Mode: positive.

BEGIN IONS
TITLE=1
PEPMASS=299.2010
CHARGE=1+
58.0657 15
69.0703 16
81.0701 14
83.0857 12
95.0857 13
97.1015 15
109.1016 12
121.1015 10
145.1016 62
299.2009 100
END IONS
Tentative composition C20H27O2+. Confidence 0.80. It comes off at 4.6 min.
Peak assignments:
299.2009 precursor
145.1016 C11H13+
121.1015 C9H13+
109.1016 C8H13+
97.1015 C7H13+
95.0857 C7H11+
83.0857 C6H11+
81.0701 C6H9+
69.0703 C5H9+

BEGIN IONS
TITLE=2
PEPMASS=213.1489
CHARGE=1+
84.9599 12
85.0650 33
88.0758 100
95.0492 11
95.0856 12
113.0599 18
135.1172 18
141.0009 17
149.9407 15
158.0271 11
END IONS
C12H21O3+; most likely C12H20O3 as [M+H]+. No structure assigned. Some main peaks are unassigned, so the spectrum may be mixed. It comes off at 2.7 min.

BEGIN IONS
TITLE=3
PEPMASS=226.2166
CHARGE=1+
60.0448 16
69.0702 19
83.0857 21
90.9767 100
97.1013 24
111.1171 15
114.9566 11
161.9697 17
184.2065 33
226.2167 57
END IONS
Tentative composition C14H28NO+. Confidence 0.57. It comes off at 7.7 min.
Peak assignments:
226.2167 precursor
184.2065 C12H26N+ (loss of C2H2O)
111.1171 C8H15+
97.1013 C7H13+
83.0857 C6H11+
69.0702 C5H9+
60.0448 C2H6NO+

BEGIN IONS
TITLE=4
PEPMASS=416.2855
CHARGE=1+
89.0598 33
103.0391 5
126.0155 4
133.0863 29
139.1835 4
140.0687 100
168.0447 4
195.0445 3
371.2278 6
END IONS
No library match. Formula: undetermined. By mass alone: 133.0863 C6H13O3+, 89.0598 C4H9O2+. Often a marker: 133.0863 (polyethylene glycol unit), 89.0598 (polyethylene glycol unit); isomers are possible. It comes off at 2.0 min.

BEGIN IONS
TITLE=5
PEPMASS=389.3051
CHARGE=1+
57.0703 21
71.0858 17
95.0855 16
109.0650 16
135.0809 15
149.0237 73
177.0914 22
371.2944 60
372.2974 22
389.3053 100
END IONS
C25H41O3+; most likely C25H40O3 as [M+H]+. No structure assigned. Confidence 0.71. It comes off at 6.0 min.
Peak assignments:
389.3053 precursor
371.2944 C25H39O2+ (loss of H2O)
177.0914 C11H13O2+
149.0237 C8H5O3+
135.0809 C9H11O+
109.0650 C7H9O+
95.0855 C7H11+
71.0858 C5H11+
57.0703 C4H9+

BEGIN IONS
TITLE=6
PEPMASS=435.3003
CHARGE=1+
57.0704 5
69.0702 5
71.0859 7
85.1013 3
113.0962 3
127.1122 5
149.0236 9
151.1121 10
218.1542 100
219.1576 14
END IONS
Tentative composition C28H39N2O2+. Confidence 0.73. It comes off at 5.7 min.
Peak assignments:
218.1542 C14H20NO+
151.1121 C10H15O+
127.1122 C8H15O+
71.0859 C5H11+
69.0702 C5H9+
57.0704 C4H9+

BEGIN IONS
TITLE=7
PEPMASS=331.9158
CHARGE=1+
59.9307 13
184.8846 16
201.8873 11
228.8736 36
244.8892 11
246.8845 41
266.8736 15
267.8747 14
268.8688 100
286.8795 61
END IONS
Reads as inorganic or metal-containing ion. Confidence 0.80. It comes off at 7.9 min.

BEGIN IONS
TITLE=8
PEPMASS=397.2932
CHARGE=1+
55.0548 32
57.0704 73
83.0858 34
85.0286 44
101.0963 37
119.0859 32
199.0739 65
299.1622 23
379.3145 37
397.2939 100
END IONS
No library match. Formula: undetermined. By mass alone: 119.0859 C9H11+, 101.0963 C6H13O+, 85.0286 C4H5O2+, 83.0858 C6H11+, 57.0704 C4H9+, 55.0548 C4H7+. It comes off at 5.2 min.

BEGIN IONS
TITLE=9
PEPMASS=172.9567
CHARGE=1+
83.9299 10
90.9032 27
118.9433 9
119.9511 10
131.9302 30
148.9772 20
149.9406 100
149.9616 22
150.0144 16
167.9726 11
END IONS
Reads as inorganic or metal-containing ion. Confidence 0.80. It comes off at 8.6 min.

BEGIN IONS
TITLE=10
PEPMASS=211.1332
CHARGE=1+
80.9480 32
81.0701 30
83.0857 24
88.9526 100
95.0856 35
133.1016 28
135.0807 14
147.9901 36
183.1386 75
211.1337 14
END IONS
Tentative composition C12H19O3+. Confidence 0.88. It comes off at 3.6 min.
Possible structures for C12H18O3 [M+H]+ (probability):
Hexamethylcyclohexane-1,3,5-trione, CC1(C)C(=O)C(C)(C)C(=O)C(C)(C)C1=O 38%
none of these 62%
Peak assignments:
211.1337 precursor
183.1386 C11H19O2+ (loss of CO)
135.0807 C9H11O+ (loss of C3H8O2)
133.1016 C10H13+ (loss of C2H6O3)
95.0856 C7H11+
83.0857 C6H11+
81.0701 C6H9+

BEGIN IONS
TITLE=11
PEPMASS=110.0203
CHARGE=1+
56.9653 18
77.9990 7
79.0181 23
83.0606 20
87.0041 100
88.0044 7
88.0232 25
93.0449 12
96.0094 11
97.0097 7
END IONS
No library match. Formula: undetermined. It comes off at 0.2 min.

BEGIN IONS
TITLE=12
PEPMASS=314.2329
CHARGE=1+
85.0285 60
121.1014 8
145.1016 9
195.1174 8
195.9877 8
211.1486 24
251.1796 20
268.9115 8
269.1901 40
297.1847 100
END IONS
Composition C17H32NO4+; not identified further. A better scan would help confirm this. Some main peaks are unassigned, so the spectrum may be mixed. It comes off at 3.9 min.

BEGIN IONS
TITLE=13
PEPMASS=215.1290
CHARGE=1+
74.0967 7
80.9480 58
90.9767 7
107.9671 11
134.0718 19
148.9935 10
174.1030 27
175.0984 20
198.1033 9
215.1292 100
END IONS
Tentative composition C12H15N4+. This ion alone may not settle the call. It comes off at 7.6 min.

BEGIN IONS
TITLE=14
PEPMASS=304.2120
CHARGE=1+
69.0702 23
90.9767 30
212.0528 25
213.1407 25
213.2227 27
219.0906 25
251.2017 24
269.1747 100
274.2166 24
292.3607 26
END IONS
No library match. Formula: undetermined. Neutral losses: H2O + NH3 to 269.1747. By mass alone: 69.0702 C5H9+. It comes off at 4.0 min.

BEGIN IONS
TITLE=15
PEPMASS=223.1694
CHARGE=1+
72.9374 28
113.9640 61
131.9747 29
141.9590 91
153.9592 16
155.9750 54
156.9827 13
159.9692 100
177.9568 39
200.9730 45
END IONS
Tentative composition C14H23O2+. Some main peaks are unassigned, so the spectrum may be mixed. It comes off at 4.1 min.

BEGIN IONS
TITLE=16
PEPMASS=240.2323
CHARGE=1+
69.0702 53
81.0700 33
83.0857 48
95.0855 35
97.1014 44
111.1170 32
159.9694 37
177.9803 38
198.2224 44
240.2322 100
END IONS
Tentative composition C15H30NO+. May be an in-source fragment. Confidence 0.83. It comes off at 4.4 min.
Peak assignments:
240.2322 precursor
198.2224 C13H28N+ (loss of C2H2O)
111.1170 C8H15+
97.1014 C7H13+
95.0855 C7H11+
83.0857 C6H11+
81.0700 C6H9+
69.0702 C5H9+

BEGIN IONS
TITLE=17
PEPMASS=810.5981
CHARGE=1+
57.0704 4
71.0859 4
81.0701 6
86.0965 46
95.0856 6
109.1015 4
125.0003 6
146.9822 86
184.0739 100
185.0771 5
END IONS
Tentative composition C46H85NO8P+. A better scan would help confirm this. Confidence 0.77. It comes off at 5.7 min.
Peak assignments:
184.0739 C5H15NO4P+
125.0003 C2H6O4P+
109.1015 C8H13+
95.0856 C7H11+
86.0965 C5H12N+
81.0701 C6H9+
71.0859 C5H11+
57.0704 C4H9+

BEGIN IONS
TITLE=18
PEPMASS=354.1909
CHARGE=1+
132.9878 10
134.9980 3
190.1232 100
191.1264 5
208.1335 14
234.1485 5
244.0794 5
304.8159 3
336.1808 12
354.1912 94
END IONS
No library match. Candidate ion formulas, none certain: C18H28NO6+ (score 0.94, explains 56%). If right, neutral C18H27NO6, [M+H]+. Assuming C18H28NO6+: fragments: 336.1808 C18H26NO5+, 234.1485 C14H20NO2+, 208.1335 C12H18NO2+, 190.1232 C12H16NO+. Neutral losses: H2O to 336.1808, C6H10O4 to 208.1335. It comes off at 1.9 min.

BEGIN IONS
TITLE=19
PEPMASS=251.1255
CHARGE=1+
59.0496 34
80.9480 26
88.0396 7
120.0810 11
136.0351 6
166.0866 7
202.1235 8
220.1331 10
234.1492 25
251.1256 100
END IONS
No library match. Formula: undetermined. By mass alone: 120.0810 C8H10N+, 88.0396 C3H6NO2+, 59.0496 C3H7O+. Often a marker: 120.0810 (phenylalanine immonium); isomers are possible. It comes off at 2.2 min.

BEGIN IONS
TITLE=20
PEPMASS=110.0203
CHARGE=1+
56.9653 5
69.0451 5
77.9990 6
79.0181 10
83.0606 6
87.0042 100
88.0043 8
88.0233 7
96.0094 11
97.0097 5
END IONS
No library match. Formula: undetermined. It comes off at 8.5 min.

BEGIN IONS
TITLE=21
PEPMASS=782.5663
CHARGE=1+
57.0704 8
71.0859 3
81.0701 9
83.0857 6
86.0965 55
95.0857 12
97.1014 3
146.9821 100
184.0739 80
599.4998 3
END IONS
C42H82NNaO8P+; most likely C42H82NO8P as [M+Na]+. No structure assigned. Confidence 0.75. It comes off at 7.4 min.
Peak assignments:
146.9821 C2H5NaO4P+
95.0857 C7H11+
86.0965 C5H12N+
83.0857 C6H11+
81.0701 C6H9+
57.0704 C4H9+

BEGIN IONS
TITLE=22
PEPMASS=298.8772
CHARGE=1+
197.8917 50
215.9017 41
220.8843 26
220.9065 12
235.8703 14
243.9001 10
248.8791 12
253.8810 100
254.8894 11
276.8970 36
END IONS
Reads as inorganic or metal-containing ion. Confidence 0.80. It comes off at 8.0 min.

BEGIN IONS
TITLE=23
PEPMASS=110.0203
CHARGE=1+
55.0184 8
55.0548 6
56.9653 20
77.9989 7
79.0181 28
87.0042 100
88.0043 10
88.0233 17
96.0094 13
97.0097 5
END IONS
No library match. Formula: undetermined. By mass alone: 55.0184 C3H3O+. It comes off at 1.1 min.

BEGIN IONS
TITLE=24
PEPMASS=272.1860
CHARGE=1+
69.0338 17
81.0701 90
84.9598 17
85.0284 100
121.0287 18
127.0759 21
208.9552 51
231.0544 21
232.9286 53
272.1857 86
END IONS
Tentative composition C14H26NO4+. It comes off at 2.3 min.

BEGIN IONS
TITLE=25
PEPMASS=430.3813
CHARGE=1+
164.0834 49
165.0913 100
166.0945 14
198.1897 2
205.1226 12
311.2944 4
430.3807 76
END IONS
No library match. Candidate ion formulas, none certain: C25H53NO2P+ (score 0.19, explains 71%). It comes off at 6.9 min.

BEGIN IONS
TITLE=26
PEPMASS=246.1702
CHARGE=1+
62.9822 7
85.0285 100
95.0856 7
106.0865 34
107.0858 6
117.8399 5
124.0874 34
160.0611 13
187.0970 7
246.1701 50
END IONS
Tentative composition C12H24NO4+. Confidence 0.86. It comes off at 1.9 min.
Peak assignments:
246.1701 precursor
187.0970 C9H15O4+ (loss of C3H9N)
160.0611 C6H10NO4+ (loss of C6H14)
107.0858 C8H11+
106.0865 C4H12NO2+
95.0856 C7H11+
85.0285 C4H5O2+

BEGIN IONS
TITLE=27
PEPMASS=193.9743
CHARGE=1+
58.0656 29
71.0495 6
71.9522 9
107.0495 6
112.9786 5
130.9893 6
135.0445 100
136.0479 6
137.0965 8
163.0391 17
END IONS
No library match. Formula: undetermined. It comes off at 3.4 min.

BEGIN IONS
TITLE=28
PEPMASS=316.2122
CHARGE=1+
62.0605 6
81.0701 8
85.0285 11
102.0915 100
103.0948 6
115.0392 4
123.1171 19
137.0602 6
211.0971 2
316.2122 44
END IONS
C16H30NO5+; most likely C16H29NO5 as [M+H]+. No structure assigned. Confidence 0.84. It comes off at 1.7 min.
Possible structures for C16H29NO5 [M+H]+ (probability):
CC1(C)CC(OC(=O)CCCC(=O)O)CC(C)(C)N1CCO (in silico) 5%
COC(=O)CCC(=O)OCCN1C(C)(C)CC(O)CC1(C)C 3%
COC(=O)CCC(=O)OC1CC(C)(C)N(CCO)C(C)(C)C1 (in silico) 3%
none of these 89%
Peak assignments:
316.2122 precursor
137.0602 C8H9O2+
123.1171 C9H15+
115.0392 C5H7O3+
102.0915 C5H12NO+
85.0285 C4H5O2+
81.0701 C6H9+
62.0605 C2H8NO+

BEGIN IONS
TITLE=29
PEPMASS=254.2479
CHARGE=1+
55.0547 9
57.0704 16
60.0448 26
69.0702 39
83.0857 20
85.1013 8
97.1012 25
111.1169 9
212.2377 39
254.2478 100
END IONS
C16H32NO+; most likely C16H31NO as [M+H]+. No structure assigned. Confidence 0.79. It comes off at 6.7 min.
Peak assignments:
254.2478 precursor
212.2377 C14H30N+ (loss of C2H2O)
111.1169 C8H15+
97.1012 C7H13+
85.1013 C6H13+
83.0857 C6H11+
69.0702 C5H9+
60.0448 C2H6NO+
57.0704 C4H9+
55.0547 C4H7+

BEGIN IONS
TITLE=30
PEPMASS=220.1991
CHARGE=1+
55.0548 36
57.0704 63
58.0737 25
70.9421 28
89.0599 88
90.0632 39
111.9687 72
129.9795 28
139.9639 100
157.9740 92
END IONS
Composition C12H27O3+; not identified further. The selected precursor is its M+1 isotope peak. It comes off at 4.9 min.

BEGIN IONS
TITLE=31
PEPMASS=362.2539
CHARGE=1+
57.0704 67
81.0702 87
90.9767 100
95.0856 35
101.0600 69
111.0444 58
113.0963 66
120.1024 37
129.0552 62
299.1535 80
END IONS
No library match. Formula: undetermined. By mass alone: 129.0552 C6H9O3+, 120.1024 C5H14NO2+, 113.0963 C7H13O+, 111.0444 C6H7O2+, 101.0600 C5H9O2+, 95.0856 C7H11+, 81.0702 C6H9+, 57.0704 C4H9+. It comes off at 4.8 min.

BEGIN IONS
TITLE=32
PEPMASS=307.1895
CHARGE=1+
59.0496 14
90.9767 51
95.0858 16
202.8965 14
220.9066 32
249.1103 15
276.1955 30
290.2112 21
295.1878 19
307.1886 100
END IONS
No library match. Formula: undetermined. By mass alone: 95.0858 C7H11+, 59.0496 C3H7O+. It comes off at 3.7 min.

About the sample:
Species: Mus musculus
Acquired on: Q Exactive
Time: 10 weeks
Material: blood plasma
Project: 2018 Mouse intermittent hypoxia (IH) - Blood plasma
Tags: intermittent hypoxia, Blood plasma
